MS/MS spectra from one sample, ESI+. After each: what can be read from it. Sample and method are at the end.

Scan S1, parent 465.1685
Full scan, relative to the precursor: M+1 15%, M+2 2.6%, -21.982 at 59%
202.078:4 226.069:5[C8H13NNaO5+] 244.079:100[C8H15NNaO6+] 245.083:9
Call: Ion formula probably C16H30N2NaO12+. This ion alone may not settle the call. Confidence 0.72. Observed at 133 s. Energy setting: 25.

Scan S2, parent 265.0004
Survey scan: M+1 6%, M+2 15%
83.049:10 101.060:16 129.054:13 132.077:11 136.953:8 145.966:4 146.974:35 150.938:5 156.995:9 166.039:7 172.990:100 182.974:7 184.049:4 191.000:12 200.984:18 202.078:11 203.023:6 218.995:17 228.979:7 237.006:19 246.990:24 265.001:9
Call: Neutral losses: H2O to 246.990, CO to 237.006, CH2O2 to 218.995, CH2O2 + H2O to 200.984. By mass alone: 129.054 C6H9O3+, 83.049 C5H7O+. Observed at 182 s. Energy setting: 25.

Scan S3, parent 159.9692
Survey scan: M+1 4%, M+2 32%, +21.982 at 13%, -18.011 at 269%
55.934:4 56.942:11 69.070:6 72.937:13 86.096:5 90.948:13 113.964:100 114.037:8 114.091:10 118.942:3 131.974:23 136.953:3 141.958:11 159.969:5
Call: Reads as inorganic or metal-containing ion. Confidence 0.80. Observed at 186 s. Energy setting: 25.

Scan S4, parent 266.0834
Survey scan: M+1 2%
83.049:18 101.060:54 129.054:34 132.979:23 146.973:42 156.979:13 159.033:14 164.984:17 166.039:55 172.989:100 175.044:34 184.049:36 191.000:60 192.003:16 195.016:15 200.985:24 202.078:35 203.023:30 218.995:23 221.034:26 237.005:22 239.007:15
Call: By mass alone: 129.054 C6H9O3+, 101.060 C5H9O2+, 83.049 C5H7O+. Observed at 183 s. Energy setting: 25.

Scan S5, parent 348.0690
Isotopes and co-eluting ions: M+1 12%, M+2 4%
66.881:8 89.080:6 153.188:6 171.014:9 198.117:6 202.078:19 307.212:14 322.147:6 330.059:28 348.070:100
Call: Composition C11H19KNO9+; not identified further. This ion alone may not settle the call. Observed at 150 s. Energy setting: 25.

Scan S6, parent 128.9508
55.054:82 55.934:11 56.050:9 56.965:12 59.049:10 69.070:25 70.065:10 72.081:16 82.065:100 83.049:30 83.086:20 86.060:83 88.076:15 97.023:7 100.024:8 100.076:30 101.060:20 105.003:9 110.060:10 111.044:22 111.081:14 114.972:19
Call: Unassigned. The spectrum may be mixed. Observed at 141 s. Energy setting: 25.

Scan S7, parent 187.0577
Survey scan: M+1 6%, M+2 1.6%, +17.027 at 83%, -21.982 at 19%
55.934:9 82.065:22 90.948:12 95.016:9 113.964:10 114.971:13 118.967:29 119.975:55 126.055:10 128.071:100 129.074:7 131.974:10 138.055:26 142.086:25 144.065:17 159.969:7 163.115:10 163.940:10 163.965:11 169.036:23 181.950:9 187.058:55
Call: Ion formula probably C6H12NaO5+. The call may need more than this one scan. Much of the strong signal is not assigned to this ion. Observed at 184 s. Energy setting: 25.

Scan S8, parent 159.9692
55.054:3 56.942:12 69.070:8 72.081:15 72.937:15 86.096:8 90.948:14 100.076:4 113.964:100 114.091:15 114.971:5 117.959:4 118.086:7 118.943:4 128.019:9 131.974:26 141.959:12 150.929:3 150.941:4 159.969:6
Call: Reads as inorganic or metal-containing ion. Confidence 0.80. The spectrum may be mixed. Observed at 139 s. Energy setting: 25.

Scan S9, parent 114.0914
54.034:3[C3H4N+] 55.054:3[C4H7+] 56.050:4[C3H6N+] 58.065:3[C3H8N+] 67.054:4[C5H7+] 68.050:7[C4H6N+] 69.070:9[C5H9+] 70.029:10[C3H4NO+] 70.065:5[C4H8N+] 72.937:11 79.054:7[C6H7+] 81.045:3 86.060:7[C4H8NO+] 90.948:13 91.057:5 95.049:4 96.008:9 96.081:8[C6H10N+] 100.024:4 105.044:2 111.982:3 114.091:100[precursor]
Call: Composition C6H12NO+; not identified further. Confidence 0.97. The spectrum may be mixed. Observed at 141 s. Energy setting: 25.
Chance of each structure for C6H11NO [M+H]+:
- Caprolactam, OC1=NCCCCC1 0.13
- 2-methyl-6-azabicyclo[3.1.0]hexan-2-ol, CC1(O)CCC2NC21 0.06
- other 0.81

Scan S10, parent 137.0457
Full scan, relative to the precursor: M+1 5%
82.040:1[C3H4N3+] 90.948:2 91.054:2 94.040:3[C4H4N3+] 110.035:7[C4H4N3O+] 112.051:1 119.035:6[C5H3N4+] 137.046:100[precursor]
Call: [M+H]+ of C5H4N4O, probably Hypoxanthine, Oc1ncnc2nc[nH]c12. Class: Imidazopyrimidines. Confidence 0.87. Observed at 191 s. Energy setting: 25.
Chance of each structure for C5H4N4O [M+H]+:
- Hypoxanthine, Oc1ncnc2nc[nH]c12 0.87
- other 0.13

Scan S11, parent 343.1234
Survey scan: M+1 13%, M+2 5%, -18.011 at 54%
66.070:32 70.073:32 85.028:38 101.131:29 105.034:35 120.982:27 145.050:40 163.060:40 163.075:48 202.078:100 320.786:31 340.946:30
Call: Ion formula probably C12H23O11+. Much of the strong signal is not assigned to this ion. Observed at 180 s. Energy setting: 25.

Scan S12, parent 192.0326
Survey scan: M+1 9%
58.995:16[C2H3S+] 63.923:6 86.990:10[C3H3OS+] 88.039:24[C3H6NO2+] 100.021:27[C4H6NS+] 105.001:13[C3H5O2S+] 110.060:6[C6H8NO+] 128.071:6[C6H10NO2+] 146.027:100[C5H8NO2S+] 150.076:9 169.034:10 169.051:6 174.054:7 192.032:16[precursor]
Call: [M+H]+ of C6H9NO4S; best candidate, uncertain: 2-methyl-1,3-thiazolidine-2,4-dicarboxylic acid, CC1(C(=O)O)NC(C(=O)O)CS1. Class: Carboxylic acids and derivatives. Confidence 0.58. Observed at 186 s. Energy setting: 25.
Chance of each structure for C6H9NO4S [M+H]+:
- 2-methyl-1,3-thiazolidine-2,4-dicarboxylic acid, CC1(C(=O)O)NC(C(=O)O)CS1 0.58
- 2-(carboxymethyl)-1,3-thiazolidine-4-carboxylic acid, O=C(O)CC1NC(C(=O)O)CS1 0.06
- thiomorpholine-3,5-dicarboxylic acid, O=C(O)C1CSCC(C(=O)O)N1 0.06
- thiomorpholine-2,5-dicarboxylic acid, O=C(O)C1CSC(C(=O)O)CN1 0.05
- 2-methyl-1,3-thiazolidine-2,5-dicarboxylic acid, CC1(C(=O)O)NCC(C(=O)O)S1 0.04
- other 0.21

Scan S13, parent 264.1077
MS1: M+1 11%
60.045:4[C2H6NO+] 81.034:4[C5H5O+] 84.045:4[C4H6NO+] 98.060:4[C5H8NO+] 100.039:7[C4H6NO2+] 123.044:14[C7H7O2+] 126.055:12[C6H8NO2+] 132.077:25 138.055:4[C7H8NO2+] 144.065:6[C6H10NO3+] 150.055:5[C8H8NO2+] 156.066:4[C7H10NO3+] 168.066:10[C8H10NO3+] 186.076:71[C8H12NO4+] 202.078:7 204.087:58[C8H14NO5+] 205.090:4 222.097:7[C8H16NO6+] 225.044:5 228.087:4[C10H14NO5+] 246.097:10[C10H16NO6+] 264.108:100[precursor]
Call: Likely formula C10H17NO7 ([M+H]+, ion C10H18NO7+). Confidence 0.79. Observed at 150 s. Energy setting: 25.

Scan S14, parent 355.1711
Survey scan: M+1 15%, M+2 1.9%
91.057:7 121.028:6[C7H5O2+] 167.034:22[C8H7O4+] 172.060:3 179.034:5[C9H7O4+] 196.060:4 197.045:15 202.078:8 214.071:5 232.082:5 250.092:3 256.081:7[C11H14NO6+] 274.092:100[C11H16NO7+] 275.095:10 285.009:6 292.103:44[C11H18NO8+] 293.106:5 310.113:36[C11H20NO9+]
Call: [M+NH4]+ of C13H23NO9; best candidate, uncertain: CCOC1(C(=O)O)CC(O)C(NC(C)=O)C(C(O)C(O)CO)O1. Class: Organooxygen compounds. Confidence 0.52. Observed at 153 s. Energy setting: 25.
Chance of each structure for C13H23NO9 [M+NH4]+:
- CCOC1(C(=O)O)CC(O)C(NC(C)=O)C(C(O)C(O)CO)O1 0.52
- CCOC(C(O)CO)C1OC(O)(C(=O)O)CC(O)C1NC(C)=O 0.04
- other 0.44

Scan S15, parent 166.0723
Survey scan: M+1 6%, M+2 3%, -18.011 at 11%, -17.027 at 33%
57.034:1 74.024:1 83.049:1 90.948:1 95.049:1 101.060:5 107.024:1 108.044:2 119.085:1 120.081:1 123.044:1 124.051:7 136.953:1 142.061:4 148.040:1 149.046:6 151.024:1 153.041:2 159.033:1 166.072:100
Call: Likely formula C6H7N5O ([M+H]+, ion C6H8N5O+). Observed at 181 s. Energy setting: 25.

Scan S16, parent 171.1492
53.903:9 55.054:25[C4H7+] 62.956:7 69.070:18[C5H9+] 72.044:54[C3H6NO+] 81.070:9[C6H9+] 83.085:16[C6H11+] 89.071:52[C3H9N2O+] 92.050:9[C6H6N+] 93.057:12[C6H7N+•] 98.030:8 107.086:13[C8H11+] 111.044:24 111.080:11[C7H11O+] 125.060:10 125.096:18[C8H13O+] 126.055:11 150.930:12 153.128:8 156.081:9 171.149:100[precursor]
Call: Likely formula C9H18N2O ([M+H]+, ion C9H19N2O+). Confidence 0.83. The spectrum may be mixed. Observed at 188 s. Energy setting: 25.
Chance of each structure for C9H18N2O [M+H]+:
- 3-Cyclohexyl-1,1-dimethylurea, CN(C)C(=O)NC1CCCCC1 0.31
- other 0.69

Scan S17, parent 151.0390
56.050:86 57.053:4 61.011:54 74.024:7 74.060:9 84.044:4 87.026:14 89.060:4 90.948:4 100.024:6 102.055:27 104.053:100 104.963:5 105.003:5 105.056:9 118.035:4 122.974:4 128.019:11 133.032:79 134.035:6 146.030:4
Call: By mass alone: 102.055 C4H8NO2+, 74.060 C3H8NO+, 74.024 C2H4NO2+. The spectrum may be mixed. Observed at 134 s. Energy setting: 25.

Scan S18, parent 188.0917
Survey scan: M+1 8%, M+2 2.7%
82.065:14[C5H8N+] 84.044:36[C4H6NO+] 88.073:3 124.075:9[C7H10NO+] 126.091:3 128.071:83[C6H10NO2+] 129.074:15 130.050:100[C5H8NO3+] 142.086:34[C7H12NO2+] 143.090:4 147.077:7 150.931:4 150.937:4 167.056:6 169.035:5 172.060:9[C7H10NO4+] 188.092:53[precursor]
Call: Likely formula C8H13NO4 ([M+H]+, ion C8H14NO4+). Class: Carboxylic acids and derivatives. Confidence 0.73. Observed at 183 s. Energy setting: 25.

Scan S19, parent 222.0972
67.054:9[C5H7+] 82.065:32[C5H8N+] 84.045:15[C4H6NO+] 85.015:6 85.065:6[C5H9O+] 89.019:5 94.065:10[C6H8N+] 95.049:12[C6H7O+] 110.060:46[C6H8NO+] 113.060:13[C6H9O2+] 126.055:41[C6H8NO2+] 136.076:7 138.055:100[C7H8NO2+] 144.066:9[C6H10NO3+] 148.112:41 161.097:8 161.878:6 165.055:6 176.107:7 194.118:43 202.078:16 204.852:5
Call: [M+H]+ of C8H15NO6; a weak lead is N-acetylglucosamine, CC(=O)NC1C(O)OC(CO)C(O)C1O or something close to it. Class: Organooxygen compounds. Confidence 0.60. The spectrum may be mixed. Observed at 198 s. Energy setting: 25.
Chance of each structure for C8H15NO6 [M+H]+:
- N-acetylglucosamine, CC(=O)NC1C(O)OC(CO)C(O)C1O 0.26
- N-Acetyl-D-Mannosamine, CC(=O)NC(C=O)C(O)C(O)C(O)CO 0.12
- other 0.62

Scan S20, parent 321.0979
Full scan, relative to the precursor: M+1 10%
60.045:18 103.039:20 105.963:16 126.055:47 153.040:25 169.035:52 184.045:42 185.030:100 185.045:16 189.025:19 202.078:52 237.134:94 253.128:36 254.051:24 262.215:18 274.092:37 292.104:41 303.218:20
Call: By mass alone: 126.055 C6H8NO2+, 103.039 C4H7O3+, 60.045 C2H6NO+. Observed at 153 s. Energy setting: 25.

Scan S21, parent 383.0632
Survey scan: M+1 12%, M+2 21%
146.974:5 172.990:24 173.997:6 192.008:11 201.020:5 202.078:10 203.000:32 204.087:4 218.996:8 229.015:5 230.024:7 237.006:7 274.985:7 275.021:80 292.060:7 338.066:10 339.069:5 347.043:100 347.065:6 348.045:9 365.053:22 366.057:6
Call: Formula candidates: C15H16N2O8P+ 0.89. Top candidate: [M+H]+ of C15H15N2O8P. Assuming C15H16N2O8P+: peaks explained: 365.053 C15H14N2O7P+, 347.043 C15H12N2O6P+, 275.021 C12H8N2O4P+, 237.006 C9H6N2O4P+. Neutral losses: H2O to 365.053, 2 H2O to 347.043, C6H12O6 to 203.000. Observed at 182 s. Energy setting: 25.

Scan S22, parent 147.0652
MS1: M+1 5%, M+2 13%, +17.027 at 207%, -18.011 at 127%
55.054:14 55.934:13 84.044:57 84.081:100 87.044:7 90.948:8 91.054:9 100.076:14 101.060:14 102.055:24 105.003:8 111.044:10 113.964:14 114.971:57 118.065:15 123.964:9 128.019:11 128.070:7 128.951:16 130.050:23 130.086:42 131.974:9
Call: Neutral losses: 2 H2O to 111.044, CH2O2 to 101.060. By mass alone: 102.055 C4H8NO2+, 101.060 C5H9O2+, 87.044 C4H7O2+, 84.081 C5H10N+, 84.044 C4H6NO+, 55.054 C4H7+. Commonly read as 84.081 (lysine or pipecolate immonium), 84.044 (glutamate or glutamine fragment), though other structures fit. Observed at 138 s. Energy setting: 25.

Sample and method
Organism or sample type: Homo sapiens
Acquired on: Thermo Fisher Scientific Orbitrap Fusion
Sample: clinical group: maternal vitamin D deficient (25-D <20 ng/mL); material: infant stool; extract: methanol; sample source: Infant Stool MS Ionization; vitamin d status: Low; chromatography: Reversed phase; Phenomenex Luna C18 (100 mm x 1 mm, 3-micron, 100 angstrom Pore)
Data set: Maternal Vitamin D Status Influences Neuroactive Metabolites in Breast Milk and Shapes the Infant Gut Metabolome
